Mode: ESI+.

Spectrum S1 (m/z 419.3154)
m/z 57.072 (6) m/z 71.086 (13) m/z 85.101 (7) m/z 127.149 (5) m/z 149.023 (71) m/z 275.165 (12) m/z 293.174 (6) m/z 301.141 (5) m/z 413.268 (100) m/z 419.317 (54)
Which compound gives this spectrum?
Ion formula C26H43O4+; adduct and structure open. Eluted at 296 s.

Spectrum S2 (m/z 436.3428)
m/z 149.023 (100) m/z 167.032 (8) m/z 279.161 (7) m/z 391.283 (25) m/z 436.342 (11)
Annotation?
Ion C26H46NO4+, likely [M+NH4]+ of C26H42O4; structure open. Class: Benzene and substituted derivatives. A better scan would help confirm this. (p = 0.88). Eluted at 298 s.
Fragment ions: 436.342 = precursor | 391.283 = C24H39O4+ (loss of C2H7N) | 279.161 = C16H23O4+ | 149.023 = C8H5O3+

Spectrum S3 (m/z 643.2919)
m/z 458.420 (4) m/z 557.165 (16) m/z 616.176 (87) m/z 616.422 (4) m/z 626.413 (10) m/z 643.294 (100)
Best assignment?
Ion formula probably C33H50NaO7P2+. A better scan would help confirm this. Much of the strong signal is not assigned to this ion. Eluted at 299 s.

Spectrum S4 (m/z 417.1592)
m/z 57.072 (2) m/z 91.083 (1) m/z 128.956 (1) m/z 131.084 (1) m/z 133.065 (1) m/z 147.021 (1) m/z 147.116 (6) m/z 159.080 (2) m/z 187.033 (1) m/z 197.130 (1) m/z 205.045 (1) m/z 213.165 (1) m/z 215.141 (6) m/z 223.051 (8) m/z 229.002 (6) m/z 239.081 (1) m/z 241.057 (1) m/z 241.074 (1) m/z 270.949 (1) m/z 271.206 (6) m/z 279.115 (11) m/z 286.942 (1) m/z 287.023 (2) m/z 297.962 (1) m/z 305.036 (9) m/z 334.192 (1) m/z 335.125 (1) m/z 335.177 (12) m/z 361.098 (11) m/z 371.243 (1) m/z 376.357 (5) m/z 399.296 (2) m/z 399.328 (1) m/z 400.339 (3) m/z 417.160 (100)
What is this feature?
Ion formula probably C19H31O6P2+. (p = 0.56). Eluted at 301 s.
Possible structures for C19H30O6P2 [M+H]+ (probability): CC(C)(C)c1ccc(OP2OCC3(COP(O)OC3)CO2)c(C(C)(C)C)c1, p=0.23 | other, p=0.77
Fragment ions: 417.160 = precursor | 361.098 = C15H23O6P2+ (loss of C4H8) | 335.177 = C19H28O3P+ (loss of H3O3P) | 305.036 = C11H15O6P2+ | 287.023 = C11H13O5P2+ | 241.074 = C8H19O4P2+ | 229.002 = C5H11O6P2+ | 215.141 = C15H19O+ | 213.165 = C16H21+ | 197.130 = C8H22O3P+ | 159.080 = C11H11O+ | 147.116 = C11H15+ | 147.021 = C5H8O3P+ | 133.065 = C9H9O+

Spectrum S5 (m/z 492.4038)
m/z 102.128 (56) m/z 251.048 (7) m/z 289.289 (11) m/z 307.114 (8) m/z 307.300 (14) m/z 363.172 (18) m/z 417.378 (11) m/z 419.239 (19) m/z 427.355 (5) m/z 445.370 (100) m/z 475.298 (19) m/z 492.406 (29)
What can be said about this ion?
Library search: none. Candidate ion formulas, none certain: C30H54NO4+ 0.26. Small ions: 102.128 C6H16N+. Eluted at 304 s.

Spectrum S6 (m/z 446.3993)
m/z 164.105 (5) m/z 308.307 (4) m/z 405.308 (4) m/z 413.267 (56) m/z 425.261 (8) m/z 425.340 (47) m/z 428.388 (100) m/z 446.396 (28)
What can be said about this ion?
Ion formula probably C29H52NO2+. A better scan would help confirm this. Eluted at 306 s.

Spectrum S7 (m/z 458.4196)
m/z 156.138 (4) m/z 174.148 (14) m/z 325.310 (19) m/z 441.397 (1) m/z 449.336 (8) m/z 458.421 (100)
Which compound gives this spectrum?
Ion formula probably C27H56NO4+. A better scan would help confirm this. (p = 0.72). Eluted at 308 s.
Fragment ions: 458.421 = precursor | 441.397 = C27H53O4+ (loss of NH3) | 325.310 = C21H41O2+ | 174.148 = C9H20NO2+ | 156.138 = C9H18NO+

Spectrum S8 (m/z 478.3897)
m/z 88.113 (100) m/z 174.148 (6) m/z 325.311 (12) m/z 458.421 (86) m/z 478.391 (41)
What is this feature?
Ion formula probably C29H52NO4+. A better scan would help confirm this. (p = 0.86). Eluted at 308 s.
Fragment ions: 478.391 = precursor | 325.311 = C21H41O2+ | 174.148 = C9H20NO2+ | 88.113 = C5H14N+

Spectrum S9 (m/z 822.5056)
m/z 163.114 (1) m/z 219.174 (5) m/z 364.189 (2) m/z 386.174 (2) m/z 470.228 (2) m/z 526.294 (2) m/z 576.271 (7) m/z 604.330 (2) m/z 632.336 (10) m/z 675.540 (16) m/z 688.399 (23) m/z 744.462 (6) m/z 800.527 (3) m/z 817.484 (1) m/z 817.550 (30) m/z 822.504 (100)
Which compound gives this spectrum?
Ion formula probably C48H69N3NaO7+. Another ion of the same compound would help confirm this. (p = 0.61). Eluted at 309 s.
Fragment ions: 822.504 = precursor | 163.114 = C11H15O+

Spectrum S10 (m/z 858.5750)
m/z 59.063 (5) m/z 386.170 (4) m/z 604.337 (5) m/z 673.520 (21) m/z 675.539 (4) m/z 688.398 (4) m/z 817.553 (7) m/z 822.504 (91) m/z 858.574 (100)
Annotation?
Ion formula probably C50H76N5O7+. Another ion of the same compound would help confirm this. Eluted at 310 s.

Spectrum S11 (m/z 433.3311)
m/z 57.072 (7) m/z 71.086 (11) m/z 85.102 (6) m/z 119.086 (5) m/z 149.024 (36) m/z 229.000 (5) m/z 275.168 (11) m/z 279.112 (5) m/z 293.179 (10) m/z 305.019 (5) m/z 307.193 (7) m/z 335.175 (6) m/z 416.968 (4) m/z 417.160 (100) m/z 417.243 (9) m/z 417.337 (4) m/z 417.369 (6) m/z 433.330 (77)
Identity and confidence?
Ion formula C27H45O4+; adduct and structure open. A better scan would help confirm this. Eluted at 311 s.

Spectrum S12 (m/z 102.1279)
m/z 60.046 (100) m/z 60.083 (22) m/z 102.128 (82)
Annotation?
Ion formula probably C6H16N+. Eluted at 313 s.

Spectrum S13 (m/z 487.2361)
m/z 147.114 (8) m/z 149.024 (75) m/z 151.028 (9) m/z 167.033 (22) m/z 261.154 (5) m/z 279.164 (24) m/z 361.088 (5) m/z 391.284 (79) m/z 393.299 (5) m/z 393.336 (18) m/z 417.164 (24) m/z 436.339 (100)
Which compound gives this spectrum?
Ion formula probably C24H41O6P2+. A better scan would help confirm this. Eluted at 314 s.

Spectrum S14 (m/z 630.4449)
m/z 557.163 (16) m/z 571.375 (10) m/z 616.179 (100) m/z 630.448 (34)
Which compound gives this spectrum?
Ion formula probably C32H66NNaO7P+. A better scan would help confirm this. Much of the strong signal is not assigned to this ion. Eluted at 314 s.

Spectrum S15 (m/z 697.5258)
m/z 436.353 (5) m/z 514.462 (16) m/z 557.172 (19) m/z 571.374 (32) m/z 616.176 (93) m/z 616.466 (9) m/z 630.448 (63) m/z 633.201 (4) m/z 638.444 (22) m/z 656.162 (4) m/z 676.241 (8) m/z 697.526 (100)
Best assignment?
Ion formula C37H75N2NaO6P+; adduct and structure open. A better scan would help confirm this. Eluted at 314 s.

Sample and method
Sample origin: Mus musculus
Study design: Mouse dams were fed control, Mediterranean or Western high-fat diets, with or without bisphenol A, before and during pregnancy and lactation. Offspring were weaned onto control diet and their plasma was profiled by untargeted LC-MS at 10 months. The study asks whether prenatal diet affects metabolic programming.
Treatment: maternal Mediterranean high-fat diet, no BPA
Material: plasma
Time: 10 months
Data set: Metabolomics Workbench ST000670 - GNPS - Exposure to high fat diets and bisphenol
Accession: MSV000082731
